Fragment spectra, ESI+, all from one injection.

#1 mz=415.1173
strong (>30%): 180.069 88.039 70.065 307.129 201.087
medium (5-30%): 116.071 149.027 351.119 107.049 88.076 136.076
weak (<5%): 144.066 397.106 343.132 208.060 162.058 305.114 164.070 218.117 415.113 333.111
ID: Ranked ion formulas (unconfirmed): C17H23N2O8S+, score 0.61. If right, neutral C17H22N2O8S, [M+H]+. If C17H23N2O8S+: main product ions: 397.106 C17H21N2O7S+, 351.119 C16H19N2O7+, 307.129 C15H19N2O5+, 201.087 C8H13N2O4+, 180.069 C6H14NO3S+, 149.027 C5H9O3S+, 144.066 C6H10NO3+, 136.076 C8H10NO+, 116.071 C5H10NO2+, 107.049 C7H7O+, 88.076 C4H10NO+, 88.039 C3H6NO2+, 70.065 C4H8N+. It comes off at 2.6 min.

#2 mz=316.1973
strong (>30%): 87.044 [C4H7O2+]
medium (5-30%): 175.097 263.149 [C12H23O6+ (2 H2O + NH3 lost)] 131.070 [C6H11O3+] 116.071
weak (<5%): 89.060 [C4H9O2+] 157.086 73.029
ID: Best ion formula, uncertain: C12H30NO8+. Confidence 0.66. It comes off at 2.6 min.

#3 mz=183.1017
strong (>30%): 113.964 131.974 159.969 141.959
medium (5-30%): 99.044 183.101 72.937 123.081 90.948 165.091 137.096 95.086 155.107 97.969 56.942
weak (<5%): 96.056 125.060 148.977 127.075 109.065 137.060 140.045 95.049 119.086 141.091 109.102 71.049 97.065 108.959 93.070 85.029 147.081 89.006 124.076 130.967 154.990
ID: Likely formula C10H14O3 ([M+H]+, ion C10H15O3+). Much of the strong signal is not assigned to this ion. It comes off at 2.6 min.

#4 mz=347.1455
strong (>30%): 138.055 [C7H8NO2+]
medium (5-30%): 168.065 [C8H10NO3+] 144.066 [C6H10NO3+] 126.055 [C6H8NO2+] 186.076 [C8H12NO4+] 113.060 [C6H9O2+] 98.060 [C5H8NO+] 162.076 [C6H12NO4+] 88.039 [C3H6NO2+]
weak (<5%): 96.045 347.145 [C14H23N2O8+ (precursor)] 116.071 84.044 109.029
ID: [M+H-H2O]+ of C14H24N2O9; best candidate, uncertain: (NAM)-A, CC(=O)NC1C(O)OC(CO)C(O)C1OC(C)C(=O)NC(C)C(=O)O. Confidence 0.51. It comes off at 2.7 min.
Candidates for C14H24N2O9 [M+H-H2O]+, with the chance of each: (NAM)-A, CC(=O)NC1C(O)OC(CO)C(O)C1OC(C)C(=O)NC(C)C(=O)O, p=0.51; something else, p=0.49

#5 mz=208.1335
strong (>30%): 208.133 [C12H18NO2+ (precursor)] 190.123 [C12H16NO+ (H2O lost)] 84.960
medium (5-30%): 162.128 [C11H16N+ (CH2O2 lost)] 143.997 149.060 [C9H9O2+ (C3H9N lost)] 125.986 102.971
weak (<5%): 105.070 [C8H9+] 190.086 131.086 [C10H11+ (C2H7NO2 lost)] 58.065 [C3H8N+] 162.007 162.091 60.081 120.981 149.096 121.065
ID: Ion formula C12H18NO2+; adduct and structure open. A better scan would help confirm this. Confidence 0.98. It comes off at 2.7 min.

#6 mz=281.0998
strong (>30%): 136.062 [C5H6N5+] 162.041 [C6H4N5O+]
medium (5-30%): 281.099 [C10H13N6O4+ (precursor)] 120.066 [C4H10NO3+]
weak (<5%): 147.092 166.086 120.080
ID: [M+H]+ of C10H12N6O4; best candidate, uncertain: 3-hydroxy-2-(7H-purin-6-ylcarbamoylamino)butanoic acid, CC(O)C(NC(=O)Nc1ncnc2nc[nH]c12)C(=O)O. Confidence 0.66. It comes off at 2.7 min.
Candidates for C10H12N6O4 [M+H]+, with the chance of each: 3-hydroxy-2-(7H-purin-6-ylcarbamoylamino)butanoic acid, CC(O)C(NC(=O)Nc1ncnc2nc[nH]c12)C(=O)O, p=0.66; something else, p=0.34

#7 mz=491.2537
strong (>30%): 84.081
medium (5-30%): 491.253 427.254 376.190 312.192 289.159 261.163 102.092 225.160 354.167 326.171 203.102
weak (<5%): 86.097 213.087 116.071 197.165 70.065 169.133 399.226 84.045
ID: Small ions: 102.092 C5H12NO+, 84.081 C5H10N+. Commonly read as 84.081 (lysine or pipecolate immonium), though other structures fit. It comes off at 2.8 min.

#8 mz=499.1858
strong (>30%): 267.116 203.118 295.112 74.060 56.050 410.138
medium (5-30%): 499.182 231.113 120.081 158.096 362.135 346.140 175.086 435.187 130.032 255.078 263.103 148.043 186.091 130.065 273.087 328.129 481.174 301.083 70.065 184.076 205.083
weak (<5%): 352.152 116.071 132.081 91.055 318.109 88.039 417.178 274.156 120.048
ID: Small ions: 158.096 C11H12N+, 130.065 C9H8N+, 120.081 C8H10N+, 74.060 C3H8NO+, 70.065 C4H8N+, 56.050 C3H6N+. Commonly read as 120.081 (phenylalanine immonium), though other structures fit. Ranked ion formulas (unconfirmed): C21H31N4O8S+, score 0.41. It comes off at 2.8 min.

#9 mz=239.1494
strong (>30%): 89.060 [C4H9O2+] 133.086 [C6H13O3+]
weak (<5%): 177.112 [C8H17O4+ (C2H6O2 lost)] 139.086 151.097 221.130 195.123 107.071
ID: [M+H]+ of C10H22O6, probably pentaethylene glycol, OCCOCCOCCOCCOCCO. Likely class: Organooxygen compounds. Confidence 0.88. It comes off at 2.8 min.
Candidates for C10H22O6 [M+H]+, with the chance of each: pentaethylene glycol, OCCOCCOCCOCCOCCO, p=0.88; something else, p=0.12

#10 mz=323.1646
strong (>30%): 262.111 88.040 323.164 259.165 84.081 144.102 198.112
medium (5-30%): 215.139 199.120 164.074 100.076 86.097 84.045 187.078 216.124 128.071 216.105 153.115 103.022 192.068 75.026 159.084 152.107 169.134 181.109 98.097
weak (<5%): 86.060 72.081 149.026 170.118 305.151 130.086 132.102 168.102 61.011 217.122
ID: Ranked ion formulas (unconfirmed): C13H27N2O5S+, score 0.71. If right, neutral C13H26N2O5S, [M+H]+. If C13H27N2O5S+: main product ions: 305.151 C13H25N2O4S+, 262.111 C11H20NO4S+, 259.165 C12H23N2O4+, 216.124 C10H18NO4+, 216.105 C10H18NO2S+, 215.139 C10H19N2O3+, 198.112 C10H16NO3+, 192.068 C7H14NO3S+, 187.078 C9H15O2S+, 170.118 C9H16NO2+, 169.134 C9H17N2O+, 164.074 C6H14NO2S+, 159.084 C8H15OS+, 152.107 C9H14NO+, 149.026 C5H9O3S+, 144.102 C7H14NO2+, 130.086 C6H12NO2+, 128.071 C6H10NO2+, 103.022 C4H7OS+, 100.076 C5H10NO+, 98.097 C6H12N+, 88.040 C3H6NO2+, 86.097 C5H12N+, 86.060 C4H8NO+, 84.081 C5H10N+, 84.045 C4H6NO+, 75.026 C3H7S+, 72.081 C4H10N+. It comes off at 2.8 min.

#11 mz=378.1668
strong (>30%): 116.071 [C5H10NO2+] 120.081 [C8H10N+]
medium (5-30%): 70.065 [C4H8N+] 235.108 [C12H15N2O3+] 263.103 [C13H15N2O4+] 217.097 [C12H13N2O2+] 231.098 [C9H15N2O5+]
weak (<5%): 196.060 [C9H10NO4+] 191.118 192.159 105.070
ID: [M+H]+ of C18H23N3O6; a weak lead is Phe-Asp-Pro, NC(Cc1ccccc1)C(=O)NC(CC(=O)O)C(=O)N1CCCC1C(=O)O or something close to it. Likely class: Carboxylic acids and derivatives. Confidence 0.52. It comes off at 2.8 min.
Candidates for C18H23N3O6 [M+H]+, with the chance of each: Asp-Phe-Pro, NC(CC(=O)O)C(=O)NC(Cc1ccccc1)C(=O)N1CCCC1C(=O)O, p=0.30; Phe-Asp-Pro, NC(Cc1ccccc1)C(=O)NC(CC(=O)O)C(=O)N1CCCC1C(=O)O, p=0.13; something else, p=0.57

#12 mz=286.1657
strong (>30%): 227.128 [C12H19O4+ (C2H5NO lost)] 191.107 [C12H15O2+ (C2H9NO3 lost)] 286.167 [C14H24NO5+ (precursor)] 168.138 [C10H18NO+] 81.070 [C6H9+] 173.096 [C12H13O+] 163.112 [C11H15O+] 209.117 [C12H17O3+ (C2H7NO2 lost)] 145.101 [C11H13+]
medium (5-30%): 149.096 [C10H13O+] 86.060 129.055 [C6H9O3+] 105.070 [C8H9+] 111.044 [C6H7O2+] 116.071 89.060 [C4H9O2+] 147.065 [C6H11O4+] 121.101 [C9H13+] 107.049 [C7H7O+] 101.060 [C5H9O2+] 83.049 [C5H7O+] 100.076 147.117 [C11H15+] 268.119 211.108 180.066 188.144 [C13H18N+ (CH6O5 lost)] 119.086 [C9H11+] 125.060 [C7H9O2+] 152.071 [C8H10NO2+] 131.086 [C10H11+] 87.044 [C4H7O2+] 70.065 90.063 95.049 [C6H7O+] 58.065
ID: Best ion formula, uncertain: C14H24NO5+. Confidence 0.77. It comes off at 2.8 min.

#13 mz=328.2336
strong (>30%): 283.175 [C12H27O7+ (C2H7N lost)] 89.060 [C4H9O2+] 133.086 [C6H13O3+] 116.071
medium (5-30%): 177.112 [C8H17O4+] 86.097 292.081 185.165 310.093 103.039 [C4H7O3+] 248.092 72.081 213.160 293.123 87.044 [C4H7O2+] 130.159 128.070 70.065
weak (<5%): 98.984 239.149 [C10H23O6+ (C4H11NO lost)] 99.044 [C5H7O2+] 147.066 246.077 143.070 195.124 218.082 191.092 164.093 235.118 211.143 293.158 130.086 310.126 310.166 74.096 195.109
ID: Best ion formula, uncertain: C14H34NO7+. Likely class: Organooxygen compounds. Confidence 0.89. It comes off at 2.9 min.

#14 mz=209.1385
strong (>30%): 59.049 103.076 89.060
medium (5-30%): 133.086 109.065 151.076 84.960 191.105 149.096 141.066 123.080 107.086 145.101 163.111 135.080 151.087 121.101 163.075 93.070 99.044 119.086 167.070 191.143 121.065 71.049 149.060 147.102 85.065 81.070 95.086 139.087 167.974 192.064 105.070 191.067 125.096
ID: Ranked ion formulas (unconfirmed): C9H21O5+, score 0.57. If right, neutral C9H20O5, [M+H]+. If C9H21O5+: fragments: 147.102 C7H15O3+, 133.086 C6H13O3+, 125.096 C8H13O+, 123.080 C8H11O+, 121.065 C8H9O+, 119.086 C9H11+, 109.065 C7H9O+, 107.086 C8H11+, 105.070 C8H9+, 103.076 C5H11O2+, 99.044 C5H7O2+, 95.086 C7H11+, 93.070 C7H9+, 89.060 C4H9O2+, 85.065 C5H9O+, 81.070 C6H9+, 71.049 C4H7O+, 59.049 C3H7O+. It comes off at 2.9 min.

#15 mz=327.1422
strong (>30%): 327.142 [C14H24NaO7+ (precursor)] 98.984
medium (5-30%): 89.060 [C4H9O2+] 181.083 [C8H14NaO3+] 133.086 [C6H13O3+] 174.992 277.081
weak (<5%): 72.081 249.087 169.047 [C6H10NaO4+] 177.112 [C8H17O4+] 309.110 84.081 251.000 246.077 140.037 70.065 83.049 196.036 229.134 167.070 295.093 101.060 109.065 99.044 155.118 183.113 267.098 95.049 210.076 114.091 141.041 137.059 97.065
ID: Likely formula C14H24O7 ([M+Na]+, ion C14H24NaO7+). A better scan would help confirm this. Confidence 0.70. It comes off at 2.9 min.

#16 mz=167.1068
strong (>30%): 84.960 109.065 [C7H9O+ (C3H6O lost)] 167.106 [C10H15O2+ (precursor)] 107.086 [C8H11+ (C2H4O2 lost)] 125.096 [C8H13O+ (C2H2O lost)] 149.096 [C10H13O+ (H2O lost)]
medium (5-30%): 121.101 [C9H13+ (CH2O2 lost)] 85.065 [C5H9O+ (C5H6O lost)] 81.070 [C6H9+ (C4H6O2 lost)] 149.060 131.085 [C10H11+ (2 H2O lost)] 123.081 [C8H11O+ (C2H4O lost)] 93.070 [C7H9+ (C3H6O2 lost)] 102.971 121.065 [C8H9O+ (C2H6O lost)] 79.054 [C6H7+ (C4H8O2 lost)] 125.060 [C7H9O2+ (C3H6 lost)] 97.065 [C6H9O+ (C4H6O lost)] 97.101 [C7H13+ (C3H2O2 lost)] 95.086 [C7H11+ (C3H4O2 lost)] 139.075 [C8H11O2+ (C2H4 lost)] 91.054 [C7H7+ (C3H8O2 lost)] 149.071 143.997 107.049 [C7H7O+ (C3H8O lost)] 111.081 [C7H11O+ (C3H4O lost)] 83.049 [C5H7O+ (C5H8O lost)] 57.034 [C3H5O+] 71.049 [C4H7O+ (C6H8O lost)] 121.076 105.070 [C8H9+ (C2H6O2 lost)] 125.986 67.054 [C5H7+] 120.981 139.039
weak (<5%): 139.112 [C9H15O+ (CO lost)]
ID: Ion formula C10H15O2+; adduct and structure open. Confidence 1.00. It comes off at 3.0 min.

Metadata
Study organism: Cyanobacteria
MS platform: Q Exactive
Study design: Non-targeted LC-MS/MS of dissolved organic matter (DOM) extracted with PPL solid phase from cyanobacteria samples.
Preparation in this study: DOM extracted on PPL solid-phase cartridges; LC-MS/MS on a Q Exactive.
Extract: PPL solid phase extraction
Material: dissolved organic matter PPL extract
Project: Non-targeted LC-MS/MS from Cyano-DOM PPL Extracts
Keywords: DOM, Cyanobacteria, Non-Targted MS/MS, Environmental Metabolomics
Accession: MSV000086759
